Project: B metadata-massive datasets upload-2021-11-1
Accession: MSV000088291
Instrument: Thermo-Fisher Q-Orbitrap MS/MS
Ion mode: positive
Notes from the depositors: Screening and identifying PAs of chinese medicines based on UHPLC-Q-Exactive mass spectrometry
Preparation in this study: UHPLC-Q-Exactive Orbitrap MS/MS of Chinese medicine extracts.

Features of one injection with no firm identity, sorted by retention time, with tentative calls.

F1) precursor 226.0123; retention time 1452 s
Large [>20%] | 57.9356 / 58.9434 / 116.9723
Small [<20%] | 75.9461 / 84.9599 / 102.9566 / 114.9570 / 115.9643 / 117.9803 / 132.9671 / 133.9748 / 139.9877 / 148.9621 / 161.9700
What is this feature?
Reads as inorganic or metal-containing ion.

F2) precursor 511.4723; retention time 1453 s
Large [>20%] | 55.0550 [C4H7+] / 57.0707 [C4H9+] / 71.0863 [C5H11+] / 101.0598 [C5H9O2+]
Small [<20%] | 53.0027 [C3HO+] / 59.0495 [C3H7O+] / 83.0493 [C5H7O+] / 85.1015 [C6H13+] / 111.0447 [C6H7O2+] / 415.1465
Identity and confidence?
Tentative composition C32H63O4+. Class: Fatty Acyls.

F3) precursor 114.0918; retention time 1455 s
Large [>20%] | 55.0551 [C4H7+ (loss of C2H5NO)] / 69.0707 [C5H9+ (loss of CH3NO)] / 71.0300 / 79.0550 [C6H7+ (loss of H2O + NH3)] / 114.0918 [precursor]
Small [<20%] | 67.0545 [C5H7+ (loss of CH5NO)] / 68.0497 [C4H6N+ (loss of C2H6O)] / 70.0653 [C4H8N+ (loss of C2H4O)] / 72.0812 [C4H10N+ (loss of C2H2O)] / 73.0653 [C4H9O+ (loss of C2H3N)] / 74.0604 [C3H8NO+ (loss of C3H4)] / 80.0346 / 91.0575 / 96.0809 [C6H10N+ (loss of H2O)]
What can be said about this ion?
[M+H]+ of C6H11NO; best candidate, uncertain: Caprolactam, OC1=NCCCCC1.
Possible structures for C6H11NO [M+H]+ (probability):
  Caprolactam, OC1=NCCCCC1: 67%
  Cyclohexanone oxime, ON=C1CCCCC1: 7%
  not listed: 26%

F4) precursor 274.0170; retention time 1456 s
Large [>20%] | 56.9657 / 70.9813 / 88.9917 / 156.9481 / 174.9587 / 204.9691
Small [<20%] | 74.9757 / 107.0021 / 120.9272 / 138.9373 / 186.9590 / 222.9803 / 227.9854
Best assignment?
Reads as inorganic or metal-containing ion.

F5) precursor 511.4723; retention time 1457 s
Large [>20%] | 55.0550 [C4H7+] / 57.0707 [C4H9+] / 71.0858 [C5H11+] / 83.0493 [C5H7O+] / 85.1013 [C6H13+] / 101.0600 [C5H9O2+]
Small [<20%] | 53.0028 [C3HO+] / 107.1037 / 255.2106 [C19H27+] / 362.0565
Identity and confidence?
Tentative composition C32H63O4+. Class: Fatty Acyls.

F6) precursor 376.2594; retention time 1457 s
Large [>20%] | 57.0707 [C4H9+] / 302.1862 [C17H24N3O2+ (loss of C4H10O)] / 376.2598 [precursor]
Small [<20%] | 107.0605 [C6H7N2+] / 125.0713 [C6H9N2O+] / 126.0553 [C6H8NO2+] / 209.1286 [C11H17N2O2+ (loss of C10H17NO)] / 219.1129 [C12H15N2O2+ (loss of C9H19NO)] / 275.1753 [C16H23N2O2+ (loss of C5H11NO)] / 292.2027 [C16H26N3O2+ (loss of C5H8O)] / 293.1854
Identity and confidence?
Likely CC(C)(C)C(=O)Nc1cc(NC(=O)C(C)(C)C)cc(NC(=O)C(C)(C)C)c1 (C21H33N3O3, [M+H]+).
Possible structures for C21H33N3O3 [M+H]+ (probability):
  CC(C)(C)C(=O)Nc1cc(NC(=O)C(C)(C)C)cc(NC(=O)C(C)(C)C)c1: 74%
  not listed: 26%

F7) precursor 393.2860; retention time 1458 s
Large [>20%] | 57.0708 [C4H9+] / 376.2600 [C21H34N3O3+ (loss of NH3)] / 377.2631
Small [<20%] | 58.0741 / 107.0609 [C6H7N2+] / 125.0713 [C6H9N2O+] / 126.0553 [C6H8NO2+] / 209.1289 [C11H17N2O2+ (loss of C10H20N2O)] / 275.1753 [C16H23N2O2+ (loss of C5H14N2O)] / 292.2025 [C16H26N3O2+ (loss of C5H11NO)] / 293.1837 / 302.1866 / 303.1897
What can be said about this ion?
[M+NH4]+ of C21H33N3O3; best candidate, uncertain: CC(C)(C)C(=O)Nc1cc(NC(=O)C(C)(C)C)cc(NC(=O)C(C)(C)C)c1.
Possible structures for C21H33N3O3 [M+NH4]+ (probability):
  CC(C)(C)C(=O)Nc1cc(NC(=O)C(C)(C)C)cc(NC(=O)C(C)(C)C)c1: 68%
  CC(C)CC(=O)Nc1cc(NC(=O)C(C)(C)C)cc(NC(=O)C(C)(C)C)c1: 3%
  not listed: 29%

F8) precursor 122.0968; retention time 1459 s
Large [>20%] | 56.9657 / 79.0550 [C6H7+ (loss of C2H5N)] / 122.0968 [precursor]
Small [<20%] | 53.0391 [C4H5+ (loss of C4H7N)] / 79.0181 / 80.0502 [C5H6N+ (loss of C3H6)] / 81.0702 [C6H9+ (loss of C2H3N)] / 93.0577 / 95.0496 / 96.0449 / 106.0655 [C7H8N+ (loss of CH4)] / 107.0733 [C7H9N+•]
Identity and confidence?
The ion is C8H12N+. Class: Pyridines and derivatives.

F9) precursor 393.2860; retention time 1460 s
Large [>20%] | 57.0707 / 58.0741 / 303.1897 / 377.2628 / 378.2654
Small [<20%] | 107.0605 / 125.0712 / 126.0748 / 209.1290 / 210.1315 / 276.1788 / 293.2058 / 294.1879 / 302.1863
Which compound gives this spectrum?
Tentative composition C21H37N4O3+. Some main peaks are unassigned, so the spectrum may be mixed.

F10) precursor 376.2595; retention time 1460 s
Large [>20%] | 57.0707 [C4H9+] / 58.0740 / 303.1897
Small [<20%] | 107.0606 [C6H7N2+] / 125.0712 [C6H9N2O+] / 126.0553 [C6H8NO2+] / 126.0744 / 209.1285 [C11H17N2O2+ (loss of C10H17NO)] / 210.1314 / 276.1797 / 293.2070 / 294.1870 / 304.1922
Annotation?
[M+H]+ of C21H33N3O3; best candidate, uncertain: CC(C)(C)C(=O)Nc1cc(NC(=O)C(C)(C)C)cc(NC(=O)C(C)(C)C)c1.
Possible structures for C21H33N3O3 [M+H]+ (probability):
  CC(C)(C)C(=O)Nc1cc(NC(=O)C(C)(C)C)cc(NC(=O)C(C)(C)C)c1: 50%
  CC(C)(C)C(=O)Nc1ccc(NC(=O)C(C)(C)C)c(NC(=O)C(C)(C)C)c1: 6%
  CC(C)(C)C(=O)Nc1cccc(NC(=O)C(C)(C)C)c1NC(=O)C(C)(C)C: 5%
  CC(C)CC(=O)Nc1cc(NC(=O)C(C)(C)C)cc(NC(=O)C(C)(C)C)c1: 4%
  N-[3,5-bis(2-methylbutanoylamino)phenyl]-2-methylbutanamide, CCC(C)C(=O)Nc1cc(NC(=O)C(C)CC)cc(NC(=O)C(C)CC)c1: 4%
  not listed: 31%

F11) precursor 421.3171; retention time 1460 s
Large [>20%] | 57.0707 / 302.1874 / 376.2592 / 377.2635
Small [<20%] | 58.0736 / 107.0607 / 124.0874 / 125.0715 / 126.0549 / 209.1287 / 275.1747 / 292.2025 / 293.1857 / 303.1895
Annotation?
Tentative composition C23H41N4O3+.

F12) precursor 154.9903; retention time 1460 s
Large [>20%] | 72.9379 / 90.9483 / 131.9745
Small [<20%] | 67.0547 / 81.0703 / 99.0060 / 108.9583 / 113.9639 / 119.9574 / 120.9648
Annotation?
Reads as inorganic or metal-containing ion.

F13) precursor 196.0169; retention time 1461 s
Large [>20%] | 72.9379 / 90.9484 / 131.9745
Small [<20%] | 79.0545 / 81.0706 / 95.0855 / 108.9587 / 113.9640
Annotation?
Reads as inorganic or metal-containing ion.

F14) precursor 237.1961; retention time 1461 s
Large [>20%] | 70.0659 [C4H8N+ (loss of C10H17NO)] / 237.1963 [precursor]
Small [<20%] | 67.9356 / 79.0549 [C6H7+ (loss of C8H18N2O)] / 81.0705 [C6H9+ (loss of C8H16N2O)] / 91.0548 [C7H7+ (loss of C7H18N2O)] / 93.0705 [C7H9+ (loss of C7H16N2O)] / 105.0702 [C8H9+ (loss of C6H16N2O)] / 112.0762 [C6H10NO+ (loss of C8H15N)] / 119.0859 [C9H11+ (loss of C5H14N2O)] / 121.1015 [C9H13+ (loss of C5H12N2O)] / 138.1278 [C9H16N+ (loss of C5H9NO)] / 161.1328 [C12H17+ (loss of C2H8N2O)] / 178.1593 [C12H20N+ (loss of C2H5NO)]
Annotation?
Likely formula C14H24N2O ([M+H]+, ion C14H25N2O+).

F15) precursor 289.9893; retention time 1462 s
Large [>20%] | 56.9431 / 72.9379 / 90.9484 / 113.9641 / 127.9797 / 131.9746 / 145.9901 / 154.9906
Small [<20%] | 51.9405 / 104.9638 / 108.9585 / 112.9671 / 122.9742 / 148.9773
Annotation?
Reads as inorganic or metal-containing ion.

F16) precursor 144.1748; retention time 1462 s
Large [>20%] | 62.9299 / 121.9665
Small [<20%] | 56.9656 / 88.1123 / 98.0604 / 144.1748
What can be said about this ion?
Tentative composition C9H22N+. This spectrum alone may not be enough to confirm it. Some main peaks are unassigned, so the spectrum may be mixed.

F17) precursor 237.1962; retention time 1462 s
Large [>20%] | 70.0659 [C4H8N+ (loss of C10H17NO)] / 178.1594 [C12H20N+ (loss of C2H5NO)] / 237.1962 [precursor]
Small [<20%] | 71.0693 / 79.0543 [C6H7+ (loss of C8H18N2O)] / 81.0705 [C6H9+ (loss of C8H16N2O)] / 91.0549 [C7H7+ (loss of C7H18N2O)] / 93.0703 [C7H9+ (loss of C7H16N2O)] / 105.0704 [C8H9+ (loss of C6H16N2O)] / 119.0858 [C9H11+ (loss of C5H14N2O)] / 121.1016 [C9H13+ (loss of C5H12N2O)] / 136.1118 [C9H14N+ (loss of C5H11NO)] / 138.1280 [C9H16N+ (loss of C5H9NO)] / 161.1331 [C12H17+ (loss of C2H8N2O)]
Which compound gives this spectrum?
Likely formula C14H24N2O ([M+H]+, ion C14H25N2O+).

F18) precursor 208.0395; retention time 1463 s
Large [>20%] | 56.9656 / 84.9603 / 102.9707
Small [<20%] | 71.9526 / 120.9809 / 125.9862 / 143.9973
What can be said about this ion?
Reads as inorganic or metal-containing ion.

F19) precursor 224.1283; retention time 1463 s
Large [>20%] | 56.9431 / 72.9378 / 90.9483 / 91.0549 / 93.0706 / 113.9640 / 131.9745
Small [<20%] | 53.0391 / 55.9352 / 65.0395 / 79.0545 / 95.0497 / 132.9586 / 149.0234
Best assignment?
The ion is C12H18NO3+. Some main peaks are unassigned, so the spectrum may be mixed.

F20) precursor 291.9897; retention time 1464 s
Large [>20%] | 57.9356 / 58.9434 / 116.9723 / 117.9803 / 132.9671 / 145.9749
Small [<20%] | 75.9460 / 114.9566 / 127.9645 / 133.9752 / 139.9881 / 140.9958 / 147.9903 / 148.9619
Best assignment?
Reads as inorganic or metal-containing ion.

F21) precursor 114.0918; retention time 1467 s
Large [>20%] | 55.0551 [C4H7+ (loss of C2H5NO)] / 69.0707 [C5H9+ (loss of CH3NO)] / 71.0298 / 74.0607 [C3H8NO+ (loss of C3H4)] / 114.0918 [precursor]
Small [<20%] | 53.0028 [C3HO+ (loss of C3H11N)] / 67.0546 [C5H7+ (loss of CH5NO)] / 72.0812 [C4H10N+ (loss of C2H2O)] / 79.0544 [C6H7+ (loss of H2O + NH3)] / 80.0346 / 80.9316 / 91.0575 / 96.0811 [C6H10N+ (loss of H2O)] / 100.0247
What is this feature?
Likely formula C6H11NO ([M+H]+, ion C6H12NO+).
Possible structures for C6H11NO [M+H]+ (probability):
  Caprolactam, OC1=NCCCCC1: 50%
  not listed: 50%

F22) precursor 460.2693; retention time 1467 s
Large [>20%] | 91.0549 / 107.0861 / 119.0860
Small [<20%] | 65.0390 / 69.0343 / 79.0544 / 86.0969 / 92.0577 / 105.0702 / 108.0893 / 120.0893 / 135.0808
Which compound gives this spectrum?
Candidate ion formulas, none certain: C26H38NO6+ 0.76. If C26H38NO6+: assigned ions: 135.0808 C9H11O+, 119.0860 C9H11+, 107.0861 C8H11+, 105.0702 C8H9+, 91.0549 C7H7+, 86.0969 C5H12N+, 79.0544 C6H7+, 69.0343 C4H5O+, 65.0390 C5H5+. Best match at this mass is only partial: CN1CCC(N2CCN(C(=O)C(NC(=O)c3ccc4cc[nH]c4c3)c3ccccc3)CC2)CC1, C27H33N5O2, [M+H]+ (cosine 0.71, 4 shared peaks).

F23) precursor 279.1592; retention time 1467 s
Large [>20%] | 57.0342 [C3H5O+] / 65.0393 [C5H5+] / 69.0342 [C4H5O+] / 85.0288 [C4H5O2+ (loss of C12H18O2)] / 91.0550 [C7H7+ (loss of C9H16O4)] / 105.0705 [C8H9+ (loss of C8H14O4)] / 107.0862 [C8H11+ (loss of C8H12O4)] / 135.0807 [C9H11O+ (loss of C7H12O3)] / 149.0237 [C8H5O3+ (loss of C8H18O)] / 150.0271
Small [<20%] | 55.0548 [C4H7+] / 67.0547 [C5H7+] / 79.0548 [C6H7+] / 81.0704 [C6H9+ (loss of C10H14O4)]
Annotation?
Likely formula C16H22O4 ([M+H]+, ion C16H23O4+).
Possible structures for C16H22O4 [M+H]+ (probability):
  Dibutyl phthalate, CCCCOC(=O)c1ccccc1C(=O)OCCCC: 15%
  not listed: 85%

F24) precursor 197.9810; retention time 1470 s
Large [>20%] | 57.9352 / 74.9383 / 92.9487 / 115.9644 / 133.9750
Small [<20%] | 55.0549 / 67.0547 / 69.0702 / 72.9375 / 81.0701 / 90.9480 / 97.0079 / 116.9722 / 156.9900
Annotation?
Reads as inorganic or metal-containing ion.

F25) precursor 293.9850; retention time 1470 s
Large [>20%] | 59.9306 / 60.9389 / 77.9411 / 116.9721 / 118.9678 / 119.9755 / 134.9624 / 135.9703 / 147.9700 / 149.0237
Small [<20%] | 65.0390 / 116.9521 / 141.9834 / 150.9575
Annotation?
Reads as inorganic or metal-containing ion.

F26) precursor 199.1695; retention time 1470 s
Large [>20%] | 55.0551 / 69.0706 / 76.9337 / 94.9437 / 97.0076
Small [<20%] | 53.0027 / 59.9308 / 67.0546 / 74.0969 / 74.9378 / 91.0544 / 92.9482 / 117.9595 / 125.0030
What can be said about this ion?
Likely formula C12H22O2 ([M+H]+, ion C12H23O2+). Some main peaks are unassigned, so the spectrum may be mixed.

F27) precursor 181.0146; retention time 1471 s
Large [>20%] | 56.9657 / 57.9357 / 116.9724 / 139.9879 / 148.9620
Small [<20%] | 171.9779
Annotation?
Reads as inorganic or metal-containing ion.

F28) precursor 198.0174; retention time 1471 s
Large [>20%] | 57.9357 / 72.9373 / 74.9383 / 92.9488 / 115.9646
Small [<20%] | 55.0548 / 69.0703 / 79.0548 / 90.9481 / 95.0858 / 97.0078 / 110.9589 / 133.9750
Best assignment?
Reads as inorganic or metal-containing ion.

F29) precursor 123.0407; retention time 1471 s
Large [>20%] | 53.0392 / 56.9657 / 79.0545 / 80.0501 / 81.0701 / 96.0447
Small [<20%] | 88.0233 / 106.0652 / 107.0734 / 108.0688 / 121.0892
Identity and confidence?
No formula scored well. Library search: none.
